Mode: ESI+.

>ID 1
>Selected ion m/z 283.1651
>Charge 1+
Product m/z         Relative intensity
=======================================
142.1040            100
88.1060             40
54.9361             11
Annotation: Ion formula probably C14H23N2O4+. A better scan would help confirm this. Some main peaks are unassigned, so the spectrum may be mixed. Observed at 14.6 min.

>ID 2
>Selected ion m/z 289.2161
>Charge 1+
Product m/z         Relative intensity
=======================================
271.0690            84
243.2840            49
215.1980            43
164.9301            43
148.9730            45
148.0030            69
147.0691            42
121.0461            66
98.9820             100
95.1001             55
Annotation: No confident match or formula. Observed at 14.6 min.

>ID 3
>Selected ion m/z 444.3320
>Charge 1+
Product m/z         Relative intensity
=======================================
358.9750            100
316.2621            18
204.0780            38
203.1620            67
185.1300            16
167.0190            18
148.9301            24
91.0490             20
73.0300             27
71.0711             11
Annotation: Ion formula C24H46NO6+; adduct and structure open. A better scan would help confirm this. Some main peaks are unassigned, so the spectrum may be mixed. Observed at 14.6 min.

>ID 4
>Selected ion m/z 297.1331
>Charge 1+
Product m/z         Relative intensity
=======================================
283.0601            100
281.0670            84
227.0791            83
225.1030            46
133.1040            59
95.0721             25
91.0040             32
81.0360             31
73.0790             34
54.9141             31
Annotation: Unassigned. Observed at 14.6 min.

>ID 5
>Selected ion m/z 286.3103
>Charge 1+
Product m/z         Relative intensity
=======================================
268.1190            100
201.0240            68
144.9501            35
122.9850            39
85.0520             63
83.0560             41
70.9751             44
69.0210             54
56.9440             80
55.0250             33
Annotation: Ion formula probably C18H40NO+. Some main peaks are unassigned, so the spectrum may be mixed. Observed at 14.6 min.

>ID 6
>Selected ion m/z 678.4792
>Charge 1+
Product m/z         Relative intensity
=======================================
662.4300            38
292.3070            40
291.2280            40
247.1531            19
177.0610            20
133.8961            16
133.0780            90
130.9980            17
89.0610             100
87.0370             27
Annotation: Ion formula C35H68NO11+; adduct and structure open. A better scan would help confirm this. Some main peaks are unassigned, so the spectrum may be mixed. Observed at 14.6 min.

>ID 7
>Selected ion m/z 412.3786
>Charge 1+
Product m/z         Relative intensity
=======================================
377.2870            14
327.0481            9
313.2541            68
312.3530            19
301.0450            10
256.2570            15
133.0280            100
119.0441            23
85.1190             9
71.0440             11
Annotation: Ion formula probably C25H50NO3+. Some main peaks are unassigned, so the spectrum may be mixed. Observed at 14.6 min.

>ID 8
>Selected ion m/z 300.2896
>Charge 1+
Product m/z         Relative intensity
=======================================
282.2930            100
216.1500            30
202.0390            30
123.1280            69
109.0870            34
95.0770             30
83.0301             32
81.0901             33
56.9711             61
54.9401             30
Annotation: Ion formula probably C18H38NO2+. Some main peaks are unassigned, so the spectrum may be mixed. Observed at 14.6 min.

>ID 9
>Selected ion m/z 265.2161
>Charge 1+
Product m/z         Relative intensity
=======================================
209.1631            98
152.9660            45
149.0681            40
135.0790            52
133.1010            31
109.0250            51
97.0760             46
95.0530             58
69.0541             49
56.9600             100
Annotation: No confident match or formula. Observed at 14.6 min.

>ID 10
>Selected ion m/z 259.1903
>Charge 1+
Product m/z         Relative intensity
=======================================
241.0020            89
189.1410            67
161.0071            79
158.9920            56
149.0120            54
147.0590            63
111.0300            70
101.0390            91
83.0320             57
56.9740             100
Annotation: Ion formula probably C14H27O4+. Observed at 14.6 min.

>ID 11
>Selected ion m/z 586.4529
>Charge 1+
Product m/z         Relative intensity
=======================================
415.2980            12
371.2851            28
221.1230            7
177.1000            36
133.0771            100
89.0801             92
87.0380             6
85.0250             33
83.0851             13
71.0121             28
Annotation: Ion formula C29H64NO10+; adduct and structure open. A better scan would help confirm this. Observed at 14.7 min.

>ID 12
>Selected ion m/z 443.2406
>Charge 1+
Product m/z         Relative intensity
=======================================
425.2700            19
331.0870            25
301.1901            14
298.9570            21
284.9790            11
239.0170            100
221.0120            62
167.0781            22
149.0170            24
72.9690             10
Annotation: Ion formula probably C24H36NaO6+. A better scan would help confirm this. Observed at 14.7 min.

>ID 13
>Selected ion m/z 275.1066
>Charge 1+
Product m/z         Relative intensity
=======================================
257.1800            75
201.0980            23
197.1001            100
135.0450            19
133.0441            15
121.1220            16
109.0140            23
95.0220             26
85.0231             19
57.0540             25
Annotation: Ion formula C19H15O2+; adduct and structure open. A better scan would help confirm this. Some main peaks are unassigned, so the spectrum may be mixed. Observed at 14.7 min.

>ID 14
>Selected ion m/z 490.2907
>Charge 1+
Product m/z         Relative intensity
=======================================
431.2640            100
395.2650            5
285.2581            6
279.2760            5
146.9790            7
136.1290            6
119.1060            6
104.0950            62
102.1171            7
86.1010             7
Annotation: Ion formula probably C22H46NNaO7P+. Some main peaks are unassigned, so the spectrum may be mixed. Observed at 14.7 min.

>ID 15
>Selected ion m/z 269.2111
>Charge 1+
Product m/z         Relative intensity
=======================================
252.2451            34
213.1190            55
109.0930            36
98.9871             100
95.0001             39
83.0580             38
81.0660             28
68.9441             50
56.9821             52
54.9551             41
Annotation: Ion formula probably C16H29O3+. A better scan would help confirm this. Some main peaks are unassigned, so the spectrum may be mixed. Observed at 14.7 min.

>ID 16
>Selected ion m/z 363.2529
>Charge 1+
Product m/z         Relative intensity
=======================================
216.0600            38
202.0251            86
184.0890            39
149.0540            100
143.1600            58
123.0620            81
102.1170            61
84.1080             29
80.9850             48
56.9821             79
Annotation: No confident match or formula. Observed at 14.7 min.

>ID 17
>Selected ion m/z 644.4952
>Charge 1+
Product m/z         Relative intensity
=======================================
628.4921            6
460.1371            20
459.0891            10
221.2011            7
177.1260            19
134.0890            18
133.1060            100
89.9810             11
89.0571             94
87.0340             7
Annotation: Ion formula probably C32H70NO11+. Some main peaks are unassigned, so the spectrum may be mixed. Observed at 14.7 min.

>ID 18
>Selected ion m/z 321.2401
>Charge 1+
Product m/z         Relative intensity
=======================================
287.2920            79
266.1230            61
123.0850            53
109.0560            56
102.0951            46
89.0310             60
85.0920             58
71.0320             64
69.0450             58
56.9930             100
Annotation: Ion formula probably C18H34NaO3+. Another ion of the same compound would help confirm this. Some main peaks are unassigned, so the spectrum may be mixed. Observed at 14.7 min.

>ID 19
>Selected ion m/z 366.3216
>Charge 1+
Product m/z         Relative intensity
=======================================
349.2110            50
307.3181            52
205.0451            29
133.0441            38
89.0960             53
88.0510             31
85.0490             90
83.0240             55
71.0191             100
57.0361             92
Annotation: No annotation. Observed at 14.7 min.

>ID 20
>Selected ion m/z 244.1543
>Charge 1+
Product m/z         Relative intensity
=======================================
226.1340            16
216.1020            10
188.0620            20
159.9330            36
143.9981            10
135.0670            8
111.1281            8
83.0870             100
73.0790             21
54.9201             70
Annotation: Ion formula probably C12H22NO4+. Observed at 14.7 min.

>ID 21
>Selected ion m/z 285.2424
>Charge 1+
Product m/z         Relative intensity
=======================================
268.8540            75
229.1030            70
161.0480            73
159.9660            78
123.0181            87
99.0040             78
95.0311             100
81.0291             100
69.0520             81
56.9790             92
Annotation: Ion formula probably C17H33O3+. This spectrum alone may not be enough to confirm it. Some main peaks are unassigned, so the spectrum may be mixed. Observed at 14.7 min.

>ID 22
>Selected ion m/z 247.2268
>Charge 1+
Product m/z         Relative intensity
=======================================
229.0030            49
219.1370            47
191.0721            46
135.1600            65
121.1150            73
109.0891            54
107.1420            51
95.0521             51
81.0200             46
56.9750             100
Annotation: Not annotated. Observed at 14.7 min.

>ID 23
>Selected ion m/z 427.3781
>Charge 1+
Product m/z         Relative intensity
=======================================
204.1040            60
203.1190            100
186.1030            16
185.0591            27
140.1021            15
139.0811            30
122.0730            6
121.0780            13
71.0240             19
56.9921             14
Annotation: Ion formula C26H51O4+; adduct and structure open. A better scan would help confirm this. Some main peaks are unassigned, so the spectrum may be mixed. Observed at 14.7 min.

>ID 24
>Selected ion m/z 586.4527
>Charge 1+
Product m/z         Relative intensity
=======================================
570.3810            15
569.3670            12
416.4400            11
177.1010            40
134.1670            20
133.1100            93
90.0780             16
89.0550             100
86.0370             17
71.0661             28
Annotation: Ion formula C29H64NO10+; adduct and structure open. A better scan would help confirm this. Some main peaks are unassigned, so the spectrum may be mixed. Observed at 14.7 min.

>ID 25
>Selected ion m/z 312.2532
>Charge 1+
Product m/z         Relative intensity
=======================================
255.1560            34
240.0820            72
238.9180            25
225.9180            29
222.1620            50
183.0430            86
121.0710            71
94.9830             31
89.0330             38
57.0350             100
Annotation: Ion formula probably C18H34NO3+. Some main peaks are unassigned, so the spectrum may be mixed. Observed at 14.7 min.

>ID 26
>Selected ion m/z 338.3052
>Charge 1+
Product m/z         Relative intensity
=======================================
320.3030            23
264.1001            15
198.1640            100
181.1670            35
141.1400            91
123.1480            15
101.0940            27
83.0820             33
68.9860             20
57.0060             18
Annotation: Ion formula probably C21H40NO2+. A better scan would help confirm this. Observed at 14.7 min.

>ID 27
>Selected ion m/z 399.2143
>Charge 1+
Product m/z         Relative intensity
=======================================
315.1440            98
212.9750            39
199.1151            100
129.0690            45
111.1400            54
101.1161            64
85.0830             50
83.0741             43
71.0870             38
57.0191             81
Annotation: No confident match or formula. Observed at 14.7 min.

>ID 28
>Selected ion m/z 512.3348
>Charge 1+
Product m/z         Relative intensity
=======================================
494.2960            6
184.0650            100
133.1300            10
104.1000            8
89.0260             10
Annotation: Ion formula C24H51NO8P+; adduct and structure open. A better scan would help confirm this. Observed at 14.7 min.

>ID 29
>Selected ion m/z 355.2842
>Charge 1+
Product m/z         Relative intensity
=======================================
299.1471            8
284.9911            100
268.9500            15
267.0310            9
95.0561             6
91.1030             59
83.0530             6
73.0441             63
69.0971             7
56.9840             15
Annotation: Reads as siloxane background ion. A better scan would help confirm this. Observed at 14.7 min.

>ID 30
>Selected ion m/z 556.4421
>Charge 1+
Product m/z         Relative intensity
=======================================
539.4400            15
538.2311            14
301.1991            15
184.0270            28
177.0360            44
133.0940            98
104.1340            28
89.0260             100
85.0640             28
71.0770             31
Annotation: Ion formula probably C28H62NO9+. A better scan would help confirm this. Observed at 14.7 min.

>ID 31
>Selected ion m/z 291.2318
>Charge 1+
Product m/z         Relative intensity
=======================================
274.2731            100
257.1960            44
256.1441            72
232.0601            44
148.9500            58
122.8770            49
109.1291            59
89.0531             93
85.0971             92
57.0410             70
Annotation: Ion formula probably C19H31O2+. Some main peaks are unassigned, so the spectrum may be mixed. Observed at 14.7 min.

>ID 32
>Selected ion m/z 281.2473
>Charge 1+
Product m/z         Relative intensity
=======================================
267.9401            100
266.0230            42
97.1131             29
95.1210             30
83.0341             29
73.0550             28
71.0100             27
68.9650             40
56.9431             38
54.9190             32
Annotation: Ion formula probably C18H33O2+. Another ion of the same compound would help confirm this. Some main peaks are unassigned, so the spectrum may be mixed. Observed at 14.7 min.

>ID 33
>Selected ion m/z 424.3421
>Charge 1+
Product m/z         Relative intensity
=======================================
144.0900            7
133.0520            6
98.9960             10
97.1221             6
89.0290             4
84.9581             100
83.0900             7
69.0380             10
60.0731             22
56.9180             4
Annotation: Ion formula C25H46NO4+; adduct and structure open. A better scan would help confirm this. Observed at 14.7 min.

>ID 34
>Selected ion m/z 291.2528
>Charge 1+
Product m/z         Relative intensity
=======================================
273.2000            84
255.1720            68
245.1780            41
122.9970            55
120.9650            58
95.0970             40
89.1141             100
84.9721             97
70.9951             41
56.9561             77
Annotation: Unassigned. Observed at 14.7 min.

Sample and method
Organism or sample type: Homo sapiens
MS platform: Orbitrap Eclipse
Preparation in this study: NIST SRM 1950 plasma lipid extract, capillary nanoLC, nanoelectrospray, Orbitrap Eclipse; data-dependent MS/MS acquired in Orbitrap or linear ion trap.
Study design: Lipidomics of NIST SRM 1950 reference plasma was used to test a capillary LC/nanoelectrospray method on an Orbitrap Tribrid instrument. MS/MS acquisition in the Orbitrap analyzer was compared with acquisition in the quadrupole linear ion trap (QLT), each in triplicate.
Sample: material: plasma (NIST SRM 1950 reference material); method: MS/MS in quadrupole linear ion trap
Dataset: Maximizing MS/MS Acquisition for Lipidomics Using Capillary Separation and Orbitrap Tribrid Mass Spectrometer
Tags: lipidomics, nanoLC, tribrid instrument
